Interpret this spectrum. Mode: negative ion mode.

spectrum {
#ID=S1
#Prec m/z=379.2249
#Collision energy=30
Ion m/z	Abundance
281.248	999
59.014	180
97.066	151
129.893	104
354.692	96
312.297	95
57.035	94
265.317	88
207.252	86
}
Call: Ion formula probably C19H36ClO5-. Another ion of the same compound would help confirm this. Observed at 299 s.
Annotated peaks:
  281.248 C18H33O2- (CH3ClO3 lost)
  97.066 C6H9O-
  59.014 C2H3O2-
  57.035 C3H5O-

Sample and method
Sample origin: Caenorhabditis elegans
Mass spectrometer: Thermo Orbitrap ID-X Tribrid
Material: whole worms (day 1 adults)
Method: negative mode lipidomics, C18
Medium: NGM plates with OP50, 51 mM NaCl
Genotype: wild type
Time: day 1 adult
Sample metadata: sample source: C.Elegans tissue
Data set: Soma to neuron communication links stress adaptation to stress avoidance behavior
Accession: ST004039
